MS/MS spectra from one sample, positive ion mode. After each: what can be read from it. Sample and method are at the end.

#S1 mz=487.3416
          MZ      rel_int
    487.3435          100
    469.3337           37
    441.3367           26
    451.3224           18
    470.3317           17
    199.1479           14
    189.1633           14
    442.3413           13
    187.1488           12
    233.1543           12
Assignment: Likely formula C30H46O5 ([M+H]+, ion C30H47O5+). tR 5.9 min.
Possible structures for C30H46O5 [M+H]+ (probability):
Bassic acid, CC1(C)CCC2(C(=O)O)CCC3(C)C(=CCC4C5(C)CC(O)C(O)C(C)(CO)C5=CCC43C)C2C1 (0.07)
2-Oxopomolic acid, CC1CCC2(C(=O)O)CCC3(C)C(=CCC4C5(C)CC(=O)C(O)C(C)(C)C5CCC43C)C2C1(C)O (0.06)
actinidic acid, C=C1CCC2(C(=O)O)CCC3(C)C(=CCC4C5(C)CC(O)C(O)C(C)(CO)C5CCC43C)C2C1C (0.05)
something else (0.82)
Peak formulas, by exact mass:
187.1488 C14H19+
189.1633 C14H21+
199.1479 C15H19+
233.1543 C15H21O2+
441.3367 C29H45O3+ loss of CH2O2
451.3224 C30H43O3+ loss of 2 H2O
469.3337 C30H45O4+ loss of H2O
487.3435 precursor

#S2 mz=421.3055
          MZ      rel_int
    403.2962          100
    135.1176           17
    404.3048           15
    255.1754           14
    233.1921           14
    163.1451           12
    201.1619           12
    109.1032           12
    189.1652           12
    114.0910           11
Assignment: Composition C24H41N2O4+; not identified further. A better scan would help confirm this. tR 5.9 min.
Peak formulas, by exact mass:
114.0910 C6H12NO+
135.1176 C10H15+
163.1451 C7H19N2O2+
189.1652 C14H21+
403.2962 C24H39N2O3+ loss of H2O
404.3048 C24H40N2O3+•

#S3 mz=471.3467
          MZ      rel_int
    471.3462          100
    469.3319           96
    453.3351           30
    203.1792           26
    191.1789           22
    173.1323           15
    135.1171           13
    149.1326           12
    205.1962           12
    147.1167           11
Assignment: Composition C30H47O4+; not identified further. tR 6.0 min.
Peak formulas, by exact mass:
135.1171 C10H15+
147.1167 C11H15+
149.1326 C11H17+
173.1323 C13H17+
191.1789 C14H23+
203.1792 C15H23+
205.1962 C15H25+
453.3351 C30H45O3+ loss of H2O
471.3462 precursor

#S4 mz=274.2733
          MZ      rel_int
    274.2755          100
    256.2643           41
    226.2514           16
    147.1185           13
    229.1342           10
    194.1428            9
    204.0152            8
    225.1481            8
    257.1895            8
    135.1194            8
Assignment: Best ion formula, uncertain: C16H36NO2+. tR 6.0 min.

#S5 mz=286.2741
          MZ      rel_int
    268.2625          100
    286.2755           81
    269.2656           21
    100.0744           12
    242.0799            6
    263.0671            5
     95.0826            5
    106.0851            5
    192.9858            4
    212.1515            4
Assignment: Likely formula C17H35NO2 ([M+H]+, ion C17H36NO2+). A better scan would help confirm this. tR 6.0 min.
Possible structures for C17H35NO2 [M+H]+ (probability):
3-dehydro-15-methylhexadecasphinganine, CC(C)CCCCCCCCCCCC(=O)C(N)CO (0.09)
something else (0.91)
Peak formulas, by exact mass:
100.0744 C5H10NO+
106.0851 C4H12NO2+
268.2625 C17H34NO+ loss of H2O
286.2755 precursor

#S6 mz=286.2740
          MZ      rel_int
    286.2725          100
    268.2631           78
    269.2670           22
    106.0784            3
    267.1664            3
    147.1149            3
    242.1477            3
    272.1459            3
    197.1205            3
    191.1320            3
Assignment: Likely formula C17H35NO2 ([M+H]+, ion C17H36NO2+). tR 6.0 min.
Peak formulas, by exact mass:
268.2631 C17H34NO+ loss of H2O
286.2725 precursor

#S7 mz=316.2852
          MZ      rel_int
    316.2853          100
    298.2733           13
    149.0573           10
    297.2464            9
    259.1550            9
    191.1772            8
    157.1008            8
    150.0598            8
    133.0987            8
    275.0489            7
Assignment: Best ion formula, uncertain: C18H38NO3+. tR 6.0 min.

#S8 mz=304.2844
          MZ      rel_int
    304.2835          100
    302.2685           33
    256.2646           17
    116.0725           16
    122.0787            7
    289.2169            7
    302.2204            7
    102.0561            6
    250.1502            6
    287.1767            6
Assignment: Best ion formula, uncertain: C17H38NO3+. tR 6.0 min.

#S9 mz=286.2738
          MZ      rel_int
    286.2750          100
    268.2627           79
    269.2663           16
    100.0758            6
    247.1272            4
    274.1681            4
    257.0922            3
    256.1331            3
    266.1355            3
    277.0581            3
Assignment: Likely formula C17H35NO2 ([M+H]+, ion C17H36NO2+). tR 6.0 min.
Peak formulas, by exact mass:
100.0758 C5H10NO+
268.2627 C17H34NO+ loss of H2O
286.2750 precursor

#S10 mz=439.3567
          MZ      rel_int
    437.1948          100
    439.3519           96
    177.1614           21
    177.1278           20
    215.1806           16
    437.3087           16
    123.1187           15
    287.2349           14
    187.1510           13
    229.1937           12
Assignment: No annotation. tR 6.0 min.

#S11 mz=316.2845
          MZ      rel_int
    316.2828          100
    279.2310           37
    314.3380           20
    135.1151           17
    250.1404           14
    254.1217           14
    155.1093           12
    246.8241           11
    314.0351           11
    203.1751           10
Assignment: Composition C18H38NO3+; not identified further. A better scan would help confirm this. Some main peaks are unassigned, so the spectrum may be mixed. tR 6.1 min.

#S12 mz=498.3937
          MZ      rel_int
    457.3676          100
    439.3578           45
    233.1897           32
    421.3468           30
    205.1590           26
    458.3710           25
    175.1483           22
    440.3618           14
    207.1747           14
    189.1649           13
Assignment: Best ion formula, uncertain: C32H52NO3+. tR 6.2 min.
Peak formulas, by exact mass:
175.1483 C13H19+
189.1649 C14H21+
205.1590 C14H21O+
207.1747 C14H23O+
233.1897 C16H25O+
421.3468 C30H45O+ loss of C2H7NO2
439.3578 C30H47O2+ loss of C2H5NO
457.3676 C30H49O3+ loss of C2H3N

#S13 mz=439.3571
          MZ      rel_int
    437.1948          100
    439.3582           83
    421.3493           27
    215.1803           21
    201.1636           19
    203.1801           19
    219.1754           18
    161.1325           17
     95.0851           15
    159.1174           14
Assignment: Composition C30H47O2+; not identified further. tR 6.2 min.
Peak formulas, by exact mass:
95.0851 C7H11+
159.1174 C12H15+
161.1325 C12H17+
201.1636 C15H21+
203.1801 C15H23+
215.1803 C16H23+
219.1754 C15H23O+
421.3493 C30H45O+ loss of H2O
439.3582 precursor

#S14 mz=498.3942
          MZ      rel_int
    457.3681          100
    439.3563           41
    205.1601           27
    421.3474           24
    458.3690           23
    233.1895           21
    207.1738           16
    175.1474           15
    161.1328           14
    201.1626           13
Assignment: Best ion formula, uncertain: C32H52NO3+. tR 6.2 min.
Peak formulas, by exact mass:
161.1328 C12H17+
175.1474 C13H19+
201.1626 C15H21+
205.1601 C14H21O+
207.1738 C14H23O+
233.1895 C16H25O+
421.3474 C30H45O+ loss of C2H7NO2
439.3563 C30H47O2+ loss of C2H5NO
457.3681 C30H49O3+ loss of C2H3N

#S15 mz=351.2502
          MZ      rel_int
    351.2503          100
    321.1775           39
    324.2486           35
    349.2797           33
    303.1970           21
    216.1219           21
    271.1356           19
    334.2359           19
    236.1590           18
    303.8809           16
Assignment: Unknown. tR 6.2 min.

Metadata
Species: Mus musculus
Acquired on: maXis
Study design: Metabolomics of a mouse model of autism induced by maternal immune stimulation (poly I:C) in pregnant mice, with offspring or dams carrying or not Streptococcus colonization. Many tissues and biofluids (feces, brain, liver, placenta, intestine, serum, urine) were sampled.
Treatment: poly I:C, Streptococcus
Material: cecum
Data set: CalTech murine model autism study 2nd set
